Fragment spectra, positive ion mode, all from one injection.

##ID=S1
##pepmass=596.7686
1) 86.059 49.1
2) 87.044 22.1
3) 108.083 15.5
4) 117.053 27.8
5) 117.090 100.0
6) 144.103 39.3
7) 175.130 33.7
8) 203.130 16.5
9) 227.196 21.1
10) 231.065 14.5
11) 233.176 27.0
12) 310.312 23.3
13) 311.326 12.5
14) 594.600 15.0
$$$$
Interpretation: By mass alone: 87.044 C4H7O2+, 86.059 C4H8NO+. tR 8.8 min.

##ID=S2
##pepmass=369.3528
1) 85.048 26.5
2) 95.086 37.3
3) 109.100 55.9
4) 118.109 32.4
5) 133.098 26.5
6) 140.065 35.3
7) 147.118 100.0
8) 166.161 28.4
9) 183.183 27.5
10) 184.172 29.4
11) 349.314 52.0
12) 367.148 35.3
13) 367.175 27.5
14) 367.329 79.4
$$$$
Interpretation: By mass alone: 109.100 C8H13+, 95.086 C7H11+. tR 9.7 min.

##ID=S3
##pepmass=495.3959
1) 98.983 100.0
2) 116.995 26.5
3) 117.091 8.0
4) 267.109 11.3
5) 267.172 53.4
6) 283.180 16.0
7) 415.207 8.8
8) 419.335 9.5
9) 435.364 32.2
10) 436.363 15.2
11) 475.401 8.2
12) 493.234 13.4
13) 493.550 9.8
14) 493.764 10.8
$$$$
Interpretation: By mass alone: 117.091 C6H13O2+. tR 9.5 min.

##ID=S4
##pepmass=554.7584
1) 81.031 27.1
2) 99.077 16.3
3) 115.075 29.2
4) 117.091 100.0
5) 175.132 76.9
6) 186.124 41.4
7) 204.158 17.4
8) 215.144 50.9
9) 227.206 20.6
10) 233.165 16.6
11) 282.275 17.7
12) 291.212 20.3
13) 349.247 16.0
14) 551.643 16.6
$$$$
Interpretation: No annotation. tR 8.9 min.

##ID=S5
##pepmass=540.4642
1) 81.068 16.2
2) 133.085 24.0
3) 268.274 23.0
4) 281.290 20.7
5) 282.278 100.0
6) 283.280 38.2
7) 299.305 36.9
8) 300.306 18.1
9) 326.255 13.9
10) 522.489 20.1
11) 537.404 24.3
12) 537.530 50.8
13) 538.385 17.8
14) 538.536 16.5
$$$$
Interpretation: Best ion formula, uncertain: C32H62NO5+. A better scan would help confirm this. Some main peaks are unassigned, so the spectrum may be mixed. tR 9.3 min.

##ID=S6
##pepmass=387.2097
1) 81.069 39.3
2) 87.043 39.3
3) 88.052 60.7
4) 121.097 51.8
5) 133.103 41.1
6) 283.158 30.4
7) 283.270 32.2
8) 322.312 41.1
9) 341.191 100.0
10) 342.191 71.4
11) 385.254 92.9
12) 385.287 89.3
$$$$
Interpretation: Best ion formula, uncertain: C22H31N2O2S+. A better scan would help confirm this. tR 9.5 min.

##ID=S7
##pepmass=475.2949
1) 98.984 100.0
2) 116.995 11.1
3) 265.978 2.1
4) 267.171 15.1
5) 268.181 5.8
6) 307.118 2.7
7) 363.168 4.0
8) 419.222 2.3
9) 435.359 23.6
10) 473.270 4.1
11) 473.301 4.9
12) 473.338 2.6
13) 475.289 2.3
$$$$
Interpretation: Best ion formula, uncertain: C28H44O4P+. A better scan would help confirm this. (p = 0.88). tR 9.0 min.
Annotated peaks: 267.171 C12H28O4P+; 98.984 H4O4P+
Possible structures for C28H43O4P [M+H]+ (probability): CC(C)(C)CC(C)(C)c1ccc(OP(=O)(O)Oc2ccc(C(C)(C)CC(C)(C)C)cc2)cc1 12%; bis(2,4-ditert-butylphenyl) hydrogen phosphate, CC(C)(C)c1ccc(OP(=O)(O)Oc2ccc(C(C)(C)C)cc2C(C)(C)C)c(C(C)(C)C)c1 4%; none of these 84%

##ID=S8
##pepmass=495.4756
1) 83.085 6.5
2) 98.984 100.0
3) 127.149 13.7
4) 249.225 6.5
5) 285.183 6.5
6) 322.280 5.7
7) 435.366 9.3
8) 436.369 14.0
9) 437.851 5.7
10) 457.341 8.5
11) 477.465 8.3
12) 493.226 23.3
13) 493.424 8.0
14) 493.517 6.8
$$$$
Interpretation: Best ion formula, uncertain: C32H63O3+. A better scan would help confirm this. Some main peaks are unassigned, so the spectrum may be mixed. tR 9.8 min.

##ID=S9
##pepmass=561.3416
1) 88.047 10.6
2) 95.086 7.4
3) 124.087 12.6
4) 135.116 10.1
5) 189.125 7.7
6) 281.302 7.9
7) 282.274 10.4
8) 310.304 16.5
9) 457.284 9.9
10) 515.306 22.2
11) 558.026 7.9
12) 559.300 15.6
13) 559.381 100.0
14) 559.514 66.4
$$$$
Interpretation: By mass alone: 135.116 C10H15+, 95.086 C7H11+. tR 10.0 min.

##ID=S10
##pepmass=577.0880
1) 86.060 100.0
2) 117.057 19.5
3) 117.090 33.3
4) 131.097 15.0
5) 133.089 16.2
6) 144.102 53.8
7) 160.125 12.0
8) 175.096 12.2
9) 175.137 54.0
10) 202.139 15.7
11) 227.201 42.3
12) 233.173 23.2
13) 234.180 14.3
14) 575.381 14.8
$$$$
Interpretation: By mass alone: 144.102 C7H14NO2+, 86.060 C4H8NO+. tR 8.6 min.

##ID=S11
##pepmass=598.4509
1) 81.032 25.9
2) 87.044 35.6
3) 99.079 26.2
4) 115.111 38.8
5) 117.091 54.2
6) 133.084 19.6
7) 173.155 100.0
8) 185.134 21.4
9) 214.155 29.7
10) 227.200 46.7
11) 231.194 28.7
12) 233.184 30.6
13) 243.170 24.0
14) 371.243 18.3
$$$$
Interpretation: Best ion formula, uncertain: C30H64NO10+. A better scan would help confirm this. tR 8.6 min.

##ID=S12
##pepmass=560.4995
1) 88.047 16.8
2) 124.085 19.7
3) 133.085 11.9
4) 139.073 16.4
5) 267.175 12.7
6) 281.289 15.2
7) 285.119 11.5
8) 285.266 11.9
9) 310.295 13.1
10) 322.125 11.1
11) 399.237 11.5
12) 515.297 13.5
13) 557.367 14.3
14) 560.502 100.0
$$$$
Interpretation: Best ion formula, uncertain: C36H66NO3+. A better scan would help confirm this. tR 9.9 min.

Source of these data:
Sample origin: Homo sapiens
MS platform: maXis
Preparation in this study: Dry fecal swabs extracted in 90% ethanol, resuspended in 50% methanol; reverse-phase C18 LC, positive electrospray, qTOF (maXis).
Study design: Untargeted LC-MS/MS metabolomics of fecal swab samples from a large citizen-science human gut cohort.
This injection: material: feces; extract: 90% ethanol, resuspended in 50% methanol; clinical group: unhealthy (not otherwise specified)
Dataset: AmericanGut3K dataset
Tags: Fecal
